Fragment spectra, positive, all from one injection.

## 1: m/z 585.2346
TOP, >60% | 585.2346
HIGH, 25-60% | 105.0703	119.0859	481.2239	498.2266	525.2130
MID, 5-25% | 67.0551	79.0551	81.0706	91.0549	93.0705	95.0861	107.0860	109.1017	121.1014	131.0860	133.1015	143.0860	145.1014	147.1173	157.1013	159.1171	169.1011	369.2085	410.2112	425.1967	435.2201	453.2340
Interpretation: Small ions: 159.1171 C12H15+, 157.1013 C12H13+, 147.1173 C11H15+, 145.1014 C11H13+, 143.0860 C11H11+, 133.1015 C10H13+, 131.0860 C10H11+, 121.1014 C9H13+, 119.0859 C9H11+, 109.1017 C8H13+, 107.0860 C8H11+, 105.0703 C8H9+, 95.0861 C7H11+, 93.0705 C7H9+, 91.0549 C7H7+, 81.0706 C6H9+. No confident formula. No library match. Collision energy 27.5.

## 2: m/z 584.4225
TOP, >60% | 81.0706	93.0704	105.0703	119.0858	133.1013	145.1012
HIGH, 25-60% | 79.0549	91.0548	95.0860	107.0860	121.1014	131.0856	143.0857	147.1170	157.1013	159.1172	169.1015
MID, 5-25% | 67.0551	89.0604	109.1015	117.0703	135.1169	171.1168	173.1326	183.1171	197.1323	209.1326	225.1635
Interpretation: Small ions: 173.1326 C13H17+, 171.1168 C13H15+, 169.1015 C13H13+, 159.1172 C12H15+, 157.1013 C12H13+, 147.1170 C11H15+, 145.1012 C11H13+, 143.0857 C11H11+, 135.1169 C10H15+, 133.1013 C10H13+, 131.0856 C10H11+, 121.1014 C9H13+, 119.0858 C9H11+, 117.0703 C9H9+, 109.1015 C8H13+, 107.0860 C8H11+, 105.0703 C8H9+, 95.0860 C7H11+, 93.0704 C7H9+, 91.0548 C7H7+, 89.0604 C4H9O2+, 81.0706 C6H9+, 79.0549 C6H7+. No confident formula. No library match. Collision energy 27.5.

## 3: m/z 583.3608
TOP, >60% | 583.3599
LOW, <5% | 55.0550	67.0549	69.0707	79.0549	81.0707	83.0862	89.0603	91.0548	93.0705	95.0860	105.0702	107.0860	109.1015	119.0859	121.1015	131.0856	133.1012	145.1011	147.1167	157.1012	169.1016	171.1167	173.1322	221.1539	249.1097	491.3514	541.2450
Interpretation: Formula candidates: C28H56O10P+ 0.58; C33H52NaO7+ 0.25. If right, neutral C28H55O10P, [M+H]+. If C28H56O10P+: peaks explained: 491.3514 C26H52O6P+, 221.1539 C14H21O2+, 173.1322 C13H17+, 171.1167 C13H15+, 169.1016 C13H13+, 157.1012 C12H13+, 147.1167 C11H15+, 145.1011 C11H13+, 133.1012 C10H13+, 131.0856 C10H11+, 121.1015 C9H13+, 119.0859 C9H11+, 109.1015 C8H13+, 107.0860 C8H11+, 105.0702 C8H9+, 95.0860 C7H11+, 93.0705 C7H9+, 91.0548 C7H7+, 89.0603 C4H9O2+, 83.0862 C6H11+, 81.0707 C6H9+, 79.0549 C6H7+, 69.0707 C5H9+, 67.0549 C5H7+, 55.0550 C4H7+. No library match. Collision energy 27.5.

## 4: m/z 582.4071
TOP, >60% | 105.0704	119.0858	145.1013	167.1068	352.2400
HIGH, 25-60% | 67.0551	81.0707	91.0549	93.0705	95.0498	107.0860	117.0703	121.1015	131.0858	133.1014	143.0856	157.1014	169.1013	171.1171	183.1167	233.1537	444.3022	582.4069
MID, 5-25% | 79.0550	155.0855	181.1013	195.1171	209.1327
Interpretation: Small ions: 171.1171 C13H15+, 169.1013 C13H13+, 157.1014 C12H13+, 155.0855 C12H11+, 145.1013 C11H13+, 143.0856 C11H11+, 133.1014 C10H13+, 131.0858 C10H11+, 121.1015 C9H13+, 119.0858 C9H11+, 117.0703 C9H9+, 107.0860 C8H11+, 105.0704 C8H9+, 95.0498 C6H7O+, 93.0705 C7H9+, 91.0549 C7H7+, 79.0550 C6H7+. No confident formula. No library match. Collision energy 27.5.

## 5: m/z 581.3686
TOP, >60% | 95.0861 [C7H11+]	119.0859 [C9H11+]	133.1013 [C10H13+]	175.1483 [C13H19+]
HIGH, 25-60% | 93.0705 [C7H9+]	105.0703 [C8H9+]	107.0860 [C8H11+]	135.1169 [C10H15+]	137.0962 [C9H13O+]	191.1432 [C13H19O+]	193.1588 [C13H21O+]	209.1536 [C13H21O2+]	353.1960 [C19H29O6+]
MID, 5-25% | 67.0550 [C5H7+]	69.0344 [C4H5O+]	69.0707 [C5H9+]	79.0549 [C6H7+]	81.0705 [C6H9+]	91.0548 [C7H7+]	109.1015 [C8H13+]	121.1014 [C9H13+]	123.0810 [C8H11O+]	123.1170 [C9H15+]	125.0963 [C8H13O+]	135.0806 [C9H11O+]	147.1165 [C11H15+]	149.0965 [C10H13O+]	173.1329 [C13H17+]
Interpretation: Best ion formula, uncertain: C32H53O9+. Collision energy 27.5.

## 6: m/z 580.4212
TOP, >60% | 81.0706 [C6H9+]	95.0861 [C7H11+]	227.1280 [C12H19O4+]	337.2738 [C21H37O3+]	545.3843 [C33H53O6+ (H2O + NH3 lost)]
HIGH, 25-60% | 67.0551 [C5H7+]	79.0550 [C6H7+]	93.0705 [C7H9+]	107.0860 [C8H11+]	135.1170 [C10H15+]	163.1118 [C11H15O+]	283.1544 [C15H23O5+]
MID, 5-25% | 55.0552 [C4H7+]	57.0343 [C3H5O+]	69.0707 [C5H9+]	83.0863 [C6H11+]	91.0548 [C7H7+]	95.0498 [C6H7O+]	105.0702 [C8H9+]	109.1016 [C8H13+]	117.0704 [C9H9+]	119.0857 [C9H11+]	121.1017 [C9H13+]	133.1013 [C10H13+]	145.1011 [C11H13+]	147.1170 [C11H15+]	181.1227 [C11H17O2+]	335.2574
Interpretation: Best ion formula, uncertain: C33H58NO7+. Collision energy 27.5.

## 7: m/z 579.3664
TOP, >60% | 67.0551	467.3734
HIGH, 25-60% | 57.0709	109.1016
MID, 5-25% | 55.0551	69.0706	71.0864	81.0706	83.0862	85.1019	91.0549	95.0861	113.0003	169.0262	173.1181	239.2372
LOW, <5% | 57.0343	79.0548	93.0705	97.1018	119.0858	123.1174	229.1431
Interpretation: Small ions: 173.1181 C9H17O3+, 109.1016 C8H13+, 95.0861 C7H11+, 91.0549 C7H7+, 85.1019 C6H13+, 83.0862 C6H11+, 81.0706 C6H9+. No confident formula. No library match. Collision energy 27.5.

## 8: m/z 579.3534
TOP, >60% | 107.0860 [C8H11+]	191.1432 [C13H19O+]	209.1538 [C13H21O2+]
HIGH, 25-60% | 105.0704 [C8H9+]	119.0859 [C9H11+]	121.1015 [C9H13+]	133.1014 [C10H13+]	147.1170 [C11H15+]	149.1328 [C11H17+]	173.1329 [C13H17+]	227.1643 [C13H23O3+]	579.3542 [C32H51O9+ precursor]
MID, 5-25% | 69.0344 [C4H5O+]	79.0550 [C6H7+]	81.0707 [C6H9+]	85.0291 [C4H5O2+]	91.0549 [C7H7+]	93.0705 [C7H9+]	95.0862 [C7H11+]	97.0655 [C6H9O+]	109.0653 [C7H9O+]	109.1017 [C8H13+]	131.0857 [C10H11+]	135.0807 [C9H11O+]	149.0963 [C10H13O+]	151.1121 [C10H15O+]	163.1484 [C12H19+]	417.2992
Interpretation: Best ion formula, uncertain: C32H51O9+. Collision energy 27.5.

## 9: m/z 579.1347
TOP, >60% | 331.0814 [C17H15O7+]
HIGH, 25-60% | 316.0580 [C16H12O7+•]
MID, 5-25% | 168.0055	301.0346 [C15H9O7+]
LOW, <5% | 273.0398 [C14H9O6+]
Interpretation: Likely tricin 7-(6-malonylglucoside), COc1cc(-c2cc(=O)c3c(O)cc(OC4OC(COC(=O)CC(=O)O)C(O)C(O)C4O)cc3o2)cc(OC)c1O or a close isomer (C26H26O15, [M+H]+). Class: Flavonoids. Collision energy 27.5.
Structure candidates, most likely first: COc1cc(-c2[o+]c3cc(O)cc(O)c3cc2OC2OC(COC(=O)CC(=O)O)C(O)C(O)C2O)cc(OC)c1O as [M]+ 0.19 | tricin 7-(6-malonylglucoside), COc1cc(-c2cc(=O)c3c(O)cc(OC4OC(COC(=O)CC(=O)O)C(O)C(O)C4O)cc3o2)cc(OC)c1O as [M+H]+ 0.10 | other 0.71

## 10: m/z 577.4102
TOP, >60% | 67.0551 [C5H7+]	79.0550 [C6H7+]	81.0706 [C6H9+]	91.0548 [C7H7+]	93.0705 [C7H9+]	95.0862 [C7H11+]	105.0703 [C8H9+]
HIGH, 25-60% | 55.0551 [C4H7+]	69.0708 [C5H9+]	107.0861 [C8H11+]	109.1016 [C8H13+]	119.0859 [C9H11+]	121.1015 [C9H13+]	131.0858 [C10H11+]	133.1015 [C10H13+]	147.1171 [C11H15+]	527.3736 [C33H51O5+ (CH6O2 lost)]	545.3838 [C33H53O6+ (CH4O lost)]
MID, 5-25% | 71.0500 [C4H7O+]	81.0344 [C5H5O+]	83.0862 [C6H11+]	95.0498 [C6H7O+]	97.1016 [C7H13+]	117.0702 [C9H9+]	135.1173 [C10H15+]	145.1012 [C11H13+]	159.1171 [C12H15+]	267.1591 [C15H23O4+]
Interpretation: Ion C34H57O7+, likely [M+H]+ of C34H56O7; structure open. Collision energy 27.5.

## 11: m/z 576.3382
TOP, >60% | 214.1804 [C12H24NO2+]
HIGH, 25-60% | 116.1074 [C6H14NO+]	316.2121 [C16H30NO5+]
MID, 5-25% | 69.0344 [C4H5O+]	71.0864 [C5H11+]	85.0291 [C4H5O2+]	86.0608 [C4H8NO+]	95.0861 [C7H11+]	98.0970 [C6H12N+]	99.0809 [C6H11O+]	119.0859 [C9H11+]	137.0961 [C9H13O+]	196.1700 [C12H22NO+]	376.2333 [C18H34NO7+]	414.2849	478.2657 [C22H40NO10+ (C6H10O lost)]	576.3394 [C28H50NO11+ precursor]
LOW, <5% | 91.0548 [C7H7+]	93.0706	96.0813 [C6H10N+]	97.0290 [C5H5O2+]	127.0393	142.0865	165.0914	201.1119	254.2118	280.1904	298.2017
Interpretation: Best ion formula, uncertain: C28H50NO11+. Collision energy 27.5.

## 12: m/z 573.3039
TOP, >60% | 313.2738 [C19H37O3+]
HIGH, 25-60% | 57.0708 [C4H9+]	98.9847 [H4O4P+]	155.0105 [C3H8O5P+]
MID, 5-25% | 55.0552 [C4H7+]	57.0344 [C3H5O+]	67.0552 [C5H7+]	69.0707 [C5H9+]	71.0863 [C5H11+]	81.0342 [C5H5O+]	81.0706 [C6H9+]	83.0863 [C6H11+]	85.1018 [C6H13+]	95.0861 [C7H11+]	109.1017 [C8H13+]
LOW, <5% | 69.9764	79.0549	91.0547	93.0704	97.1016	239.2366	335.0747	393.2392
Interpretation: Probably LPI 16:0, C25H49O12P, as [M+H]+. Collision energy 27.5.

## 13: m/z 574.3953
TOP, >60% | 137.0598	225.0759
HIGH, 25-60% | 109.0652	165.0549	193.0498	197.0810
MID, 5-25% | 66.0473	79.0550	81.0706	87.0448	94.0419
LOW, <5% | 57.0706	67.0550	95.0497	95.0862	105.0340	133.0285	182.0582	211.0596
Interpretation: Small ions: 109.0652 C7H9O+, 87.0448 C4H7O2+, 81.0706 C6H9+. No confident formula. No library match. Collision energy 27.5.

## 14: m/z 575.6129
TOP, >60% | 57.0708 [C4H9+]	67.0551 [C5H7+]	69.0707 [C5H9+]	81.0706 [C6H9+]	95.0862 [C7H11+]
HIGH, 25-60% | 55.0552 [C4H7+]	71.0864 [C5H11+]	83.0863 [C6H11+]	85.1019 [C6H13+]	97.1018 [C7H13+]	109.1017 [C8H13+]	111.1174 [C8H15+]
MID, 5-25% | 79.0551 [C6H7+]	91.0547	93.0706 [C7H9+]	105.0704	107.0860 [C8H11+]	121.1014 [C9H13+]	123.1172 [C9H15+]	125.1328 [C9H17+]	137.1326 [C10H17+]	151.1489 [C11H19+]	165.1643 [C12H21+]	239.2382 [C16H31O+]	557.6036 [C40H77+ (H2O lost)]	575.6121 [C40H79O+ precursor]
LOW, <5% | 87.0448	99.1173 [C7H15+]
Interpretation: Best ion formula, uncertain: C40H79O+. Collision energy 27.5.

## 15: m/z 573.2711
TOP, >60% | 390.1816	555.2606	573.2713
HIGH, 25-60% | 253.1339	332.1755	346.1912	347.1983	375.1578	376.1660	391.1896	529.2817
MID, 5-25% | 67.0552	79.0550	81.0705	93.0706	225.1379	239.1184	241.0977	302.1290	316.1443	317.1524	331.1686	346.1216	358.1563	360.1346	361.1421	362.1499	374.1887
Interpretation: Neutral losses: CO2 to 529.2817. Small ions: 93.0706 C7H9+, 81.0705 C6H9+. No confident formula. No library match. Collision energy 27.5.

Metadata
Source given for the study: Helianthus annuus
MS platform: Q Exactive
Dataset: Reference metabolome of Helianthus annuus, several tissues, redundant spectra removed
